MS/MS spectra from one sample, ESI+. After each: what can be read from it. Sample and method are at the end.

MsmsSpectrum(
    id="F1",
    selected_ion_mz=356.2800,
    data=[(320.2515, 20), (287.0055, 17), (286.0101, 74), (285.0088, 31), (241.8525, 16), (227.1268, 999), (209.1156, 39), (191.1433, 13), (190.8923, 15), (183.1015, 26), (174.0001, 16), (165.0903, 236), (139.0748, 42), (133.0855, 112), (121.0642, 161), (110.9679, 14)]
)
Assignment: Tentatively CC(C)(C)CC(C)(C)c1ccc(OCCOCCOCCO)cc1 or a related isomer (C20H34O4, [M+NH4]+). Class: Benzene and substituted derivatives. RT 901 s.
Structure candidates for C20H34O4 [M+NH4]+, most likely first: 47% CC(C)(C)CC(C)(C)c1ccc(OCCOCCOCCO)cc1 | 6% CCCCCC(C)(C)c1ccc(OCCOCCOCCO)cc1 | 47% other
Fragment ions: 121.0642: C8H9O+ | 139.0748: C8H11O2+ | 165.0903: C10H13O2+ | 227.1268: C12H19O4+

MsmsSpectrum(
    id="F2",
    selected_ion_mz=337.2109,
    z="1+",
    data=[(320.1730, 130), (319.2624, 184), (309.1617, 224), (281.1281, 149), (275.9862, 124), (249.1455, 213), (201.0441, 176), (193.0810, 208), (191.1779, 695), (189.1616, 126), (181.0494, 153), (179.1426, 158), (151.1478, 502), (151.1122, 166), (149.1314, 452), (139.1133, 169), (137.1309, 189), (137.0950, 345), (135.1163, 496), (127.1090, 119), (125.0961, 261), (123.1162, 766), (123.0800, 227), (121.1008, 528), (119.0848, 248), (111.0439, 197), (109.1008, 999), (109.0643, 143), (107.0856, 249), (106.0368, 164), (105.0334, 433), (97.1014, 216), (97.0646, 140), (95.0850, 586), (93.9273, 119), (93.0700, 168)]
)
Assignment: By mass alone: 151.1478 C11H19+, 151.1122 C10H15O+, 135.1163 C10H15+, 121.1008 C9H13+, 109.1008 C8H13+, 107.0856 C8H11+, 97.1014 C7H13+, 93.0700 C7H9+. Tentative formulas, best first: C18H29N2O4+ (89% of fragment height). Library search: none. RT 809 s.

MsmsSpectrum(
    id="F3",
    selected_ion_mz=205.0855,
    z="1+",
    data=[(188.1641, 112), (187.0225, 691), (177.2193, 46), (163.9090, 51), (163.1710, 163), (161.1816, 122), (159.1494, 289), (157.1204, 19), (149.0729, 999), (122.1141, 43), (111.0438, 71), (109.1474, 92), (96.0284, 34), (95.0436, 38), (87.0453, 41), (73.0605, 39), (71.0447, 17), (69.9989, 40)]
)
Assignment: Ion formula probably C12H13O3+. This scan alone may not settle the call. Some main peaks are unassigned, so the spectrum may be mixed. RT 831 s.

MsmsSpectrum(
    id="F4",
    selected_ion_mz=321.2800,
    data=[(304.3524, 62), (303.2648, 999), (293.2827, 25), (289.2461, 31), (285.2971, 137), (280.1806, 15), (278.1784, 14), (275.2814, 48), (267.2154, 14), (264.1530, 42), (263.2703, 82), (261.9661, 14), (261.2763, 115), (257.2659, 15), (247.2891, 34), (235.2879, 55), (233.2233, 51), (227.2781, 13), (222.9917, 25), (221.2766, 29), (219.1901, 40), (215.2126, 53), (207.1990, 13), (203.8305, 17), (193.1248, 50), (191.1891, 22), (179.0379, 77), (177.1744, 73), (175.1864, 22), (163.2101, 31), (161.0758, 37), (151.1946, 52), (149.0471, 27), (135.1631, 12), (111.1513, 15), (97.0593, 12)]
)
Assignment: Ion formula probably C21H37O2+. This scan alone may not settle the call. RT 919 s.
Fragment ions: 263.2703: C19H35+ loss of C2H2O2 | 303.2648: C21H35O+ loss of H2O

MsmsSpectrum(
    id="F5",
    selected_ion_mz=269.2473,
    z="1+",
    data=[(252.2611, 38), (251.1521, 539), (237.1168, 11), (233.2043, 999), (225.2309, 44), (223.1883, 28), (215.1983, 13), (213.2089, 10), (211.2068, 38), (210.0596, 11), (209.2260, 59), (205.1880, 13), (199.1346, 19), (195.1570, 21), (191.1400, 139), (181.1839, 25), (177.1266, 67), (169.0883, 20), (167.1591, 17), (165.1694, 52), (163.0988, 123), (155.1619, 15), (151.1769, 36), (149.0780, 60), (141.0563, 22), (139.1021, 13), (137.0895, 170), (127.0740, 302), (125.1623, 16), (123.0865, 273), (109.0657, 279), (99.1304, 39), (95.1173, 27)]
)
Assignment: Ion formula C17H33O2+; adduct and structure open. This scan alone may not settle the call. Some main peaks are unassigned, so the spectrum may be mixed. RT 756 s.

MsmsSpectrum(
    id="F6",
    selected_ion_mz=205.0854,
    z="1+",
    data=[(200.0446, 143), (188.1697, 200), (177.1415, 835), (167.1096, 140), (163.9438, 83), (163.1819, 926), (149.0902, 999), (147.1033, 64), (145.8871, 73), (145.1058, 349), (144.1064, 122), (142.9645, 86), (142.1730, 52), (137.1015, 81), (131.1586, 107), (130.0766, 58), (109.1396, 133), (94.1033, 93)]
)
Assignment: Ion formula probably C12H13O3+. This scan alone may not settle the call. Some main peaks are unassigned, so the spectrum may be mixed. RT 772 s.

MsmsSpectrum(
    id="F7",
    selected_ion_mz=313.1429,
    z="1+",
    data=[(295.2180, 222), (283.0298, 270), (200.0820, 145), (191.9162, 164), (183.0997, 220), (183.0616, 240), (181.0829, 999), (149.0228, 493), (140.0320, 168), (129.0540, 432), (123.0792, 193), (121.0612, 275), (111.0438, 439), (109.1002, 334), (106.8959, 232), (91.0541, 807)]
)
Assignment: Ion formula probably C19H21O4+. Class: Benzene and substituted derivatives. RT 735 s.
Fragment ions: 91.0541: C7H7+ | 109.1002: C8H13+ | 111.0438: C6H7O2+ | 123.0792: C8H11O+ | 129.0540: C6H9O3+ | 149.0228: C8H5O3+ | 183.0997: C10H15O3+

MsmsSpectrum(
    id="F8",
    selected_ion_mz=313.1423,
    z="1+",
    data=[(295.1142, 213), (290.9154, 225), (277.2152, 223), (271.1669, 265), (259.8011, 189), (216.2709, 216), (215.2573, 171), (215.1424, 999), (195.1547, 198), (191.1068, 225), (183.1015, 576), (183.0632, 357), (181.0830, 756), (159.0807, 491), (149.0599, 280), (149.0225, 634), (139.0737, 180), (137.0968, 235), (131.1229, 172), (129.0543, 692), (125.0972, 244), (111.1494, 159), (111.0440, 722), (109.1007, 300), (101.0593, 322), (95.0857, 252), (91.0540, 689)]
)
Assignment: Tentatively Benzyl butyl phthalate, CCCCOC(=O)c1ccccc1C(=O)OCc1ccccc1 or a related isomer (C19H20O4, [M+H]+). RT 797 s.
Structure candidates for C19H20O4 [M+H]+, most likely first: 56% Benzyl butyl phthalate, CCCCOC(=O)c1ccccc1C(=O)OCc1ccccc1 | 44% other
Fragment ions: 91.0540: C7H7+ | 95.0857: C7H11+ | 101.0593: C5H9O2+ | 109.1007: C8H13+ | 111.0440: C6H7O2+ | 125.0972: C8H13O+ | 129.0543: C6H9O3+ | 137.0968: C9H13O+ | 139.0737: C8H11O2+ | 149.0225: C8H5O3+ | 149.0599: C9H9O2+ | 159.0807: C11H11O+ | 183.0632: C9H11O4+ | 183.1015: C10H15O3+ | 191.1068: C12H15O2+ | 215.1424: C15H19O+ loss of C4H2O3

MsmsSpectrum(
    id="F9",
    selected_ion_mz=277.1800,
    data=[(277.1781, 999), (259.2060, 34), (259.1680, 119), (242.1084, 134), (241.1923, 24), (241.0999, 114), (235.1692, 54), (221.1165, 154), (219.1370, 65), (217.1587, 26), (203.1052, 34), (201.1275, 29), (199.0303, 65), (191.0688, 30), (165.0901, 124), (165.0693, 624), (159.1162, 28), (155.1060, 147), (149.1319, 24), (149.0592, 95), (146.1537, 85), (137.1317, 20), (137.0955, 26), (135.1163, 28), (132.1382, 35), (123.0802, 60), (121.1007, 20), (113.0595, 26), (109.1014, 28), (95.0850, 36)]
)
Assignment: Ion formula probably C17H25O3+. RT 717 s.

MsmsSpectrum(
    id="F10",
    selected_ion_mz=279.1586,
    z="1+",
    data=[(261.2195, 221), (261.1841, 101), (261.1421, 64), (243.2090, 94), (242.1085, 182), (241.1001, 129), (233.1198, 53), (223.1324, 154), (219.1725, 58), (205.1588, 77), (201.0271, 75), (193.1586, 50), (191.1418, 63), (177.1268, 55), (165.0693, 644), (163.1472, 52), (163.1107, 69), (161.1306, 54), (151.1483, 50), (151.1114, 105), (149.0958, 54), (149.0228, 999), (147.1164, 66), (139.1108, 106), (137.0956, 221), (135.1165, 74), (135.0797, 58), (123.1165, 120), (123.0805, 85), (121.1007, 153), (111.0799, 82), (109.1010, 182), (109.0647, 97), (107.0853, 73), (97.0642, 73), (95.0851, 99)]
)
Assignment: Likely formula C16H22O4 ([M+H]+, ion C16H23O4+). RT 724 s.
Structure candidates for C16H22O4 [M+H]+, most likely first: 20% Dibutyl phthalate, CCCCOC(=O)c1ccccc1C(=O)OCCCC | 12% Diisobutyl phthalate, CC(C)COC(=O)c1ccccc1C(=O)OCC(C)C | 9% Octyl hydrogen phthalate, CCCCCCCCOC(=O)c1ccccc1C(=O)O | 7% MEHP, CCCCC(CC)COC(=O)c1ccccc1C(=O)O | 52% other
Fragment ions: 95.0851: C7H11+ | 97.0642: C6H9O+ | 107.0853: C8H11+ | 109.0647: C7H9O+ | 109.1010: C8H13+ | 111.0799: C7H11O+ | 121.1007: C9H13+ | 123.0805: C8H11O+ | 123.1165: C9H15+ | 135.0797: C9H11O+ | 135.1165: C10H15+ | 137.0956: C9H13O+ | 139.1108: C9H15O+ | 147.1164: C11H15+ | 149.0228: C8H5O3+ | 149.0958: C10H13O+ | 151.1114: C10H15O+ | 151.1483: C11H19+ | 161.1306: C12H17+ | 163.1107: C11H15O+ | 163.1472: C12H19+ | 165.0693: C13H9+ | 177.1268: C12H17O+ | 191.1418: C13H19O+ loss of C3H4O3 | 193.1586: C13H21O+ loss of C3H2O3 | 205.1588: C14H21O+ loss of C2H2O3 | 223.1324: C13H19O3+ loss of C3H4O

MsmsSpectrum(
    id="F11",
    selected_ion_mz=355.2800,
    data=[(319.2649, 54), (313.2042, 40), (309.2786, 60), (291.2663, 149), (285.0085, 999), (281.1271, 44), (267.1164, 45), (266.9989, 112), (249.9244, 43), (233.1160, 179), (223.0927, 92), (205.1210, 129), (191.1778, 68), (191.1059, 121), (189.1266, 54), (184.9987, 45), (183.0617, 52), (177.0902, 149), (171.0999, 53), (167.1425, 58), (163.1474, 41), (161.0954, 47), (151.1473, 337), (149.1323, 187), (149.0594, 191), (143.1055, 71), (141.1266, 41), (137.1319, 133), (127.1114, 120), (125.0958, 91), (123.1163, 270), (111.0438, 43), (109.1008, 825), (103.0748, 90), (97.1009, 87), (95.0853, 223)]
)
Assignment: By mass alone: 149.1323 C11H17+, 137.1319 C10H17+, 123.1163 C9H15+, 109.1008 C8H13+, 97.1009 C7H13+, 95.0853 C7H11+. No formula scored well. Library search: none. RT 730 s.

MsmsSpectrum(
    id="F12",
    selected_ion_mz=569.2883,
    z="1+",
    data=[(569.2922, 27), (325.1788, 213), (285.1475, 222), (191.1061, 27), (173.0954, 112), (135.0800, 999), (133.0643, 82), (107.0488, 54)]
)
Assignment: Tentatively CC(C)(c1ccc(O)cc1)c1ccc(OCC(O)COc2ccc(C(C)(C)c3ccc(OCC4CO4)cc3)cc2)cc1 or a related isomer (C36H40O6, [M+H]+). RT 772 s.
Structure candidates for C36H40O6 [M+H]+, most likely first: 30% CC1(C)c2ccc(cc2)OCC(O)COc2ccc(cc2)C(C)(C)c2ccc(cc2)OCC(O)COc2ccc1cc2 | 25% CC(C)(c1ccc(O)cc1)c1ccc(OCC(O)COc2ccc(C(C)(C)c3ccc(OCC4CO4)cc3)cc2)cc1 | 45% other
Fragment ions: 107.0488: C7H7O+ | 133.0643: C9H9O+ | 135.0800: C9H11O+ | 173.0954: C12H13O+ | 285.1475: C18H21O3+ | 325.1788: C21H25O3+ | 569.2922: C36H41O6+ (precursor)

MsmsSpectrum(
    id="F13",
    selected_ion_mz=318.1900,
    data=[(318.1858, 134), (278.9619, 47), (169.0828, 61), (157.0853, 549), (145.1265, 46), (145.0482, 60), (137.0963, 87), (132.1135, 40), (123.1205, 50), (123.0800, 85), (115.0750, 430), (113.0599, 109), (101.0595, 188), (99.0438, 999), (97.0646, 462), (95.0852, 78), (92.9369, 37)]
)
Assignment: Likely formula C15H24O6 ([M+NH4]+, ion C15H28NO6+). RT 850 s.
Fragment ions: 95.0852: C7H11+ | 97.0646: C6H9O+ | 99.0438: C5H7O2+ | 101.0595: C5H9O2+ | 113.0599: C6H9O2+ | 115.0750: C6H11O2+ | 123.0800: C8H11O+ | 137.0963: C9H13O+ | 145.0482: C6H9O4+ | 157.0853: C8H13O3+

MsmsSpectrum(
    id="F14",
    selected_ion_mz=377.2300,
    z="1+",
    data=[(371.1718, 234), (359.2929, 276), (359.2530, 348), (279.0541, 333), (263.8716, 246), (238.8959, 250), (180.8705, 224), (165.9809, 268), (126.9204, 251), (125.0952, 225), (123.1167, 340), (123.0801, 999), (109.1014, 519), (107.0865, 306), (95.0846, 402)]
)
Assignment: Ion formula probably C22H33O5+. The call may need more than this one scan. RT 845 s.
Fragment ions: 95.0846: C7H11+ | 107.0865: C8H11+ | 109.1014: C8H13+ | 123.0801: C8H11O+ | 123.1167: C9H15+ | 125.0952: C8H13O+

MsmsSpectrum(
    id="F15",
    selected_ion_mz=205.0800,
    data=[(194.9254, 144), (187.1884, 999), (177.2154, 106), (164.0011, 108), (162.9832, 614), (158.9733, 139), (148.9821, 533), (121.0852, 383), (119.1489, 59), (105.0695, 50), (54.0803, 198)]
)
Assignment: By mass alone: 121.0852 C5H13O3+, 105.0695 C8H9+. No formula scored well. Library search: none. RT 900 s.

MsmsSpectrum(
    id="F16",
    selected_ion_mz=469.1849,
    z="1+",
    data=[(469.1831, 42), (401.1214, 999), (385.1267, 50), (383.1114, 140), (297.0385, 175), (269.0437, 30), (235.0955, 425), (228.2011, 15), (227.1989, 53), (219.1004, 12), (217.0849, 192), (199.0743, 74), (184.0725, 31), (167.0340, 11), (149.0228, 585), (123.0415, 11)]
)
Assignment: Likely formula C26H28O8 ([M+H]+, ion C26H29O8+). RT 835 s.
Structure candidates for C26H28O8 [M+H]+, most likely first: 27% CC1(C)COC(=O)c2ccc(cc2)C(=O)OCC(C)(C)COC(=O)c2ccc(cc2)C(=O)OC1 | 18% CC1(C)COC(=O)c2cccc(c2)C(=O)OCC(C)(C)COC(=O)c2cccc(c2)C(=O)OC1 | 11% CC1(C)COC(=O)c2ccccc2C(=O)OCC(C)(C)COC(=O)c2ccccc2C(=O)OC1 | 9% O=C1OCCCCCOC(=O)c2ccc(cc2)C(=O)OCCCCCOC(=O)c2ccc1cc2 | 35% other
Fragment ions: 149.0228: C8H5O3+ | 199.0743: C13H11O2+ | 217.0849: C13H13O3+ | 235.0955: C13H15O4+ | 297.0385: C16H9O6+ | 383.1114: C21H19O7+ loss of C5H10O | 385.1267: C21H21O7+ loss of C5H8O | 401.1214: C21H21O8+ loss of C5H8 | 469.1831: C26H29O8+ (precursor)

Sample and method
Organism: Homo sapiens
Instrument: LTQ Orbitrap Velos
This injection: treatment: icMERS-CoV infection; time: 36 h; method: lipidomics LC-MS/MS, HSST3 column, positive mode; material: primary lung fibroblasts
Project: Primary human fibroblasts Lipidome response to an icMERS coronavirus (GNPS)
